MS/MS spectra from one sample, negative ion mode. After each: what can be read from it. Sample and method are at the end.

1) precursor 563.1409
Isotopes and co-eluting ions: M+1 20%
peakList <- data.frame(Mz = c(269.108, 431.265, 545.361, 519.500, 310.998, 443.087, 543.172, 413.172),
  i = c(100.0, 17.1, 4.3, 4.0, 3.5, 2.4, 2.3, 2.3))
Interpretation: Tentative composition C26H27O14-. This scan alone may not settle the call. Some main peaks are unassigned, so the spectrum may be mixed. Retention time: 5905 s. Energy setting: 35.

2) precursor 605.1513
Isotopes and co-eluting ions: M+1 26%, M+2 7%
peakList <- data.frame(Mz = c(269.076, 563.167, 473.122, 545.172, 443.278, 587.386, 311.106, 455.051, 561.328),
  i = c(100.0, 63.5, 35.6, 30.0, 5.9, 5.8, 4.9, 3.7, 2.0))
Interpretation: Tentative composition C28H29O15-. This scan alone may not settle the call. Some main peaks are unassigned, so the spectrum may be mixed. Retention time: 5906 s. Energy setting: 35.

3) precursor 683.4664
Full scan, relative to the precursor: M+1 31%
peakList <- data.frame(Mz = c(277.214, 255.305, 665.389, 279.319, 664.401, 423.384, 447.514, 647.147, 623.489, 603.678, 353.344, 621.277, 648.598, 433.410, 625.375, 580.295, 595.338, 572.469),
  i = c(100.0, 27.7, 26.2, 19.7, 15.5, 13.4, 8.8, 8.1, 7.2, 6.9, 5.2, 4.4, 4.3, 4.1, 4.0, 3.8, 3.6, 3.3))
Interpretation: Tentative composition C38H68O8P-. Some main peaks are unassigned, so the spectrum may be mixed. Retention time: 5919 s. Energy setting: 35.

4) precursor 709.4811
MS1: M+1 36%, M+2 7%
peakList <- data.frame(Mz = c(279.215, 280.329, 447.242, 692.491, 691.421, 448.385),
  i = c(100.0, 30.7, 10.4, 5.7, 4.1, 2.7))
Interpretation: Tentative composition C40H70O8P-. This scan alone may not settle the call. Some main peaks are unassigned, so the spectrum may be mixed. Retention time: 5921 s. Energy setting: 35.

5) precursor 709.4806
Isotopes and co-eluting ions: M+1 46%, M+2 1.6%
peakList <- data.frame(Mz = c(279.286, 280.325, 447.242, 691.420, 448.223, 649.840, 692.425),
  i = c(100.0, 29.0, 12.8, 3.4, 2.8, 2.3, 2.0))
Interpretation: Tentative composition C40H70O8P-. This scan alone may not settle the call. Some main peaks are unassigned, so the spectrum may be mixed. Retention time: 5924 s. Energy setting: 35.

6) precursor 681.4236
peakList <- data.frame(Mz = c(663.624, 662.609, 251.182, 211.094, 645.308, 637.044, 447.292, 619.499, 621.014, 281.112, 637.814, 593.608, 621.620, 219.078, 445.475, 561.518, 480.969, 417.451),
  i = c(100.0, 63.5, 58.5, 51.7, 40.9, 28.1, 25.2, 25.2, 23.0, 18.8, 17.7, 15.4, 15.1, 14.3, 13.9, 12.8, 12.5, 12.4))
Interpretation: Tentative composition C37H61O11-. This scan alone may not settle the call. Some main peaks are unassigned, so the spectrum may be mixed. The spectrum may be mixed. Retention time: 5930 s. Energy setting: 35.

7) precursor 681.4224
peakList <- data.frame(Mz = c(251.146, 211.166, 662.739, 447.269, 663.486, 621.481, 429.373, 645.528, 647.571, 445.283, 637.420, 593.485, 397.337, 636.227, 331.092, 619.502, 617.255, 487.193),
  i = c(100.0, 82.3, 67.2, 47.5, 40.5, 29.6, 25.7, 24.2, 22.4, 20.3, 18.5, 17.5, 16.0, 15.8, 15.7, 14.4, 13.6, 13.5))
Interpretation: Tentative composition C37H61O11-. This scan alone may not settle the call. Some main peaks are unassigned, so the spectrum may be mixed. The spectrum may be mixed. Retention time: 5934 s. Energy setting: 35.

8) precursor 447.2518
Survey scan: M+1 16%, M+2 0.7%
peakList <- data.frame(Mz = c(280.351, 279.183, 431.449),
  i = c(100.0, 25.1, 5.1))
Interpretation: Ion formula C22H40O7P-; adduct and structure open. This scan alone may not settle the call. Some main peaks are unassigned, so the spectrum may be mixed. Retention time: 5936 s. Energy setting: 35.

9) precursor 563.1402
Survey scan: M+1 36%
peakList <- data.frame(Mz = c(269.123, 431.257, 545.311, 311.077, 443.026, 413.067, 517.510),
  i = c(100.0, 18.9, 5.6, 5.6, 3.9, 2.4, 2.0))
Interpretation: Ion formula C26H27O14-; adduct and structure open. Retention time: 5936 s. Energy setting: 35.

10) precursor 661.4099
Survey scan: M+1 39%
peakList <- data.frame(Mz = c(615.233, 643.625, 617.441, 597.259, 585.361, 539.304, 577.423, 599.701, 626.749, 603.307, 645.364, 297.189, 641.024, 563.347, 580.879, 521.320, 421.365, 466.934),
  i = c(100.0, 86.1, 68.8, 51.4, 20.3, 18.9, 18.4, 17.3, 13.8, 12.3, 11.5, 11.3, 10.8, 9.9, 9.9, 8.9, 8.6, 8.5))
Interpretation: Tentative composition C41H57O7-. This scan alone may not settle the call. Some main peaks are unassigned, so the spectrum may be mixed. Retention time: 5939 s. Energy setting: 35.

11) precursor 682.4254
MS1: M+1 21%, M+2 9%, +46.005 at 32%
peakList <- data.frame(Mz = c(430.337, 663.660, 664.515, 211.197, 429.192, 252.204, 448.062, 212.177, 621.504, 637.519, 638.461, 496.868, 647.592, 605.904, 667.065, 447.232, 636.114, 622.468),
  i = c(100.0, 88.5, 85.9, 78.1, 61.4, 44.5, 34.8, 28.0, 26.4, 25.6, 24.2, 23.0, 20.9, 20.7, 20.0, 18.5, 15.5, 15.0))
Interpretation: Tentative composition C37H61O11-. The selected precursor is its M+1 isotope peak. Retention time: 5940 s. Energy setting: 35.

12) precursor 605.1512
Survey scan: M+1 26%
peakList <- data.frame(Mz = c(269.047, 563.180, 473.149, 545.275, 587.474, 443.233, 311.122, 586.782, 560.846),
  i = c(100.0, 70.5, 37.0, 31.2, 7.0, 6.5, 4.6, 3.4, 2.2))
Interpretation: Tentative composition C28H29O15-. This scan alone may not settle the call. Retention time: 5941 s. Energy setting: 35.

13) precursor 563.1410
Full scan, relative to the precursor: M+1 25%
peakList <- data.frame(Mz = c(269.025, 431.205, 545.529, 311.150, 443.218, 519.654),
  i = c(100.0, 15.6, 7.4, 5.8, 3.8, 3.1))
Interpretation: Ion formula C26H27O14-; adduct and structure open. This scan alone may not settle the call. Estimated probability 0.96. Retention time: 5941 s. Energy setting: 35.
Ranked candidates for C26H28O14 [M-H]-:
- Apiin, O=c1cc(-c2ccc(O)cc2)oc2cc(OC3OC(CO)C(O)C(O)C3OC3OCC(O)(CO)C3O)cc(O)c12 (26%)
- O=c1cc(-c2ccc(O)cc2)oc2cc(OC3OC(CO)C(OC4OCC(O)(CO)C4O)C(O)C3O)cc(O)c12 (5%)
- O=c1cc(-c2ccc(OC3OC(CO)C(OC4OC(CO)C(O)C4O)C(O)C3O)cc2)oc2cc(O)cc(O)c12 (4%)
- O=c1cc(-c2ccc(O)cc2)oc2cc(OC3OC(CO)C(O)C(O)C3OC3OCC(O)C(O)C3O)cc(O)c12 (4%)
- O=c1cc(OC2OC(CO)C(O)C(O)C2OC2OCC(O)(CO)C2O)cc2oc(-c3ccc(O)cc3)cc(O)c1-2 (3%)
- none of these (58%)

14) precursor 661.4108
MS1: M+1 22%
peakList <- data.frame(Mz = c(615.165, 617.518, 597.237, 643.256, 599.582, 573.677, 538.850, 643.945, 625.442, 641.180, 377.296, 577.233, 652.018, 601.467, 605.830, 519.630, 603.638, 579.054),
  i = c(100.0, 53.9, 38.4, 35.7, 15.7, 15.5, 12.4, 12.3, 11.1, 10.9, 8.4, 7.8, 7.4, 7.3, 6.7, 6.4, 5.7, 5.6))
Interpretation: Tentative composition C41H57O7-. This scan alone may not settle the call. Some main peaks are unassigned, so the spectrum may be mixed. Retention time: 5942 s. Energy setting: 35.

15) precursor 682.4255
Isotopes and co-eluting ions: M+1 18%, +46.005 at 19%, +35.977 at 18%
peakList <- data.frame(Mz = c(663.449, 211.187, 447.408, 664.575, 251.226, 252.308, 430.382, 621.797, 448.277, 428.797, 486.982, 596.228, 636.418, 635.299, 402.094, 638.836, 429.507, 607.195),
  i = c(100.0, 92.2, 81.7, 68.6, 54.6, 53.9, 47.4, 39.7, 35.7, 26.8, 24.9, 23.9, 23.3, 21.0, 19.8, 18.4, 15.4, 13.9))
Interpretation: Tentative composition C37H61O11-. The selected precursor is its M+1 isotope peak. Retention time: 5942 s. Energy setting: 35.

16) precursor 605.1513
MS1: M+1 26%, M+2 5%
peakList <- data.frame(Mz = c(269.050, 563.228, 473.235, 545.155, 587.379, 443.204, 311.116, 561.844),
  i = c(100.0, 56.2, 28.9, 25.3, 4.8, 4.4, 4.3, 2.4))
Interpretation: Tentative composition C28H29O15-. This scan alone may not settle the call. Retention time: 5944 s. Energy setting: 35.

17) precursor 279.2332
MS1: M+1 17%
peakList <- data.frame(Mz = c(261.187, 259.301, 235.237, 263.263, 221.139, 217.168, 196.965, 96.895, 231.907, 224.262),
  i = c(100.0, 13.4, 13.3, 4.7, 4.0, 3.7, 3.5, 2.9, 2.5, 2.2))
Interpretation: Tentative composition C18H31O2-. This scan alone may not settle the call. Some main peaks are unassigned, so the spectrum may be mixed. Retention time: 5947 s. Energy setting: 35.

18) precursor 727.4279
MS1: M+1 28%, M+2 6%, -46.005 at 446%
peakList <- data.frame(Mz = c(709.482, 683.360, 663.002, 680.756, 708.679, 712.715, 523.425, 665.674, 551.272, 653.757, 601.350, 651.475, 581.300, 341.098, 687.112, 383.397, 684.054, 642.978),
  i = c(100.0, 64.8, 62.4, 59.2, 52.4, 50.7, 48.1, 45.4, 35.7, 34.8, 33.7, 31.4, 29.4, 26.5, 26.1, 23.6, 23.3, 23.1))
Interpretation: Tentative composition C38H63O13-. Another ion of the same compound would help confirm this. Some main peaks are unassigned, so the spectrum may be mixed. Retention time: 5950 s. Energy setting: 35.

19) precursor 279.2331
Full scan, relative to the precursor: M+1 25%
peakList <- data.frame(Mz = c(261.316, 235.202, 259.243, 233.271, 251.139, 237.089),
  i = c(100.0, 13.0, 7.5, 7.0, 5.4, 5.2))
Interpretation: Tentative composition C18H31O2-. This scan alone may not settle the call. Some main peaks are unassigned, so the spectrum may be mixed. Retention time: 5952 s. Energy setting: 35.

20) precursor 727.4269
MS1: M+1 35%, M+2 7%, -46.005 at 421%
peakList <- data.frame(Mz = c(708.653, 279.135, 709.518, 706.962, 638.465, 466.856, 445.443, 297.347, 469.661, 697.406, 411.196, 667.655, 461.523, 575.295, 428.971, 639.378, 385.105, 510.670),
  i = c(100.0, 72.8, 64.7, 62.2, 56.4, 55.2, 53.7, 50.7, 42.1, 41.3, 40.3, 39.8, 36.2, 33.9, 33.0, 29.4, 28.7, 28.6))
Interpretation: Tentative composition C38H63O13-. Another ion of the same compound would help confirm this. Some main peaks are unassigned, so the spectrum may be mixed. Retention time: 5953 s. Energy setting: 35.

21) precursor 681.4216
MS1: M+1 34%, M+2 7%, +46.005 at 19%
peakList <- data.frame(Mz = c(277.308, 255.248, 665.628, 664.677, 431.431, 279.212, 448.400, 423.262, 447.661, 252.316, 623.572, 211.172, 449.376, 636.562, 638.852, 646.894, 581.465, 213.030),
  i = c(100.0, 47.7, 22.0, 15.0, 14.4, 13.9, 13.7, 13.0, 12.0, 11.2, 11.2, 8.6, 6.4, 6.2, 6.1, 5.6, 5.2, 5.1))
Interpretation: Tentative composition C37H61O11-. This scan alone may not settle the call. Some main peaks are unassigned, so the spectrum may be mixed. Retention time: 5956 s. Energy setting: 35.

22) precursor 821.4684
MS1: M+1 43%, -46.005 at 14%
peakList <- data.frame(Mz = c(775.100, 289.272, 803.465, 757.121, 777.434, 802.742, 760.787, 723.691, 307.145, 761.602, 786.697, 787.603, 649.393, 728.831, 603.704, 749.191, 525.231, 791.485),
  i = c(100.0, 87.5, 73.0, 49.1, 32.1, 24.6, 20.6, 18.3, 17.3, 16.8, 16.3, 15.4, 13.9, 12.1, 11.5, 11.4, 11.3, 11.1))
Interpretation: Tentative composition C44H69O14-. Some main peaks are unassigned, so the spectrum may be mixed. Retention time: 5958 s. Energy setting: 35.

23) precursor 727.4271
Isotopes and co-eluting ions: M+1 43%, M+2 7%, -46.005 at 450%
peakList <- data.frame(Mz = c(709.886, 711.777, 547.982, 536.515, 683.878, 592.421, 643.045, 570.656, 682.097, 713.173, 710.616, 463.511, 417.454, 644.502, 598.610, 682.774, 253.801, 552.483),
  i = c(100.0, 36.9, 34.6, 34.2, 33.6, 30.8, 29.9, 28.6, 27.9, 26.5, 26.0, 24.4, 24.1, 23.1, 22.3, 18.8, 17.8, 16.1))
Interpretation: Tentative composition C38H63O13-. Another ion of the same compound would help confirm this. Some main peaks are unassigned, so the spectrum may be mixed. Retention time: 5959 s. Energy setting: 35.

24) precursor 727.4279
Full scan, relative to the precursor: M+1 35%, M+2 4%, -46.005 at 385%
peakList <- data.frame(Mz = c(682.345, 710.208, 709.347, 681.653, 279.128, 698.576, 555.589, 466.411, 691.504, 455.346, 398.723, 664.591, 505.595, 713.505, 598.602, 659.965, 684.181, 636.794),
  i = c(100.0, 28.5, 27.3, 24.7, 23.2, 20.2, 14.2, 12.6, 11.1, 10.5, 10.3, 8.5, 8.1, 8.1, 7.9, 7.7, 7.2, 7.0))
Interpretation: Tentative composition C38H63O13-. Another ion of the same compound would help confirm this. Some main peaks are unassigned, so the spectrum may be mixed. Retention time: 5965 s. Energy setting: 35.

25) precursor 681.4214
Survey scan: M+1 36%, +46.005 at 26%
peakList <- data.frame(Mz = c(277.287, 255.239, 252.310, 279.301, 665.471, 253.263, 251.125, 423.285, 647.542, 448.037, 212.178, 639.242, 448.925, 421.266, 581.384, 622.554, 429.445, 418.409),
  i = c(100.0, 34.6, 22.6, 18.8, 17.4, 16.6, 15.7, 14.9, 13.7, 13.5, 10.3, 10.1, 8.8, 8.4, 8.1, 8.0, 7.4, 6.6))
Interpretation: Tentative composition C37H61O11-. Some main peaks are unassigned, so the spectrum may be mixed. Retention time: 5965 s. Energy setting: 35.

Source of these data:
Listed for the study as a whole: Petroselinum crispum, blank sample
Mass spectrometer: LTQ-FT (Thermo Fisher Scientific)
This injection: organism: Petroselinum crispum; tissue: shoot; cultivar: Paramount; treatment: greenhouse grown, 15N labeled
Dataset: LC-MS analysis of parsley
Repository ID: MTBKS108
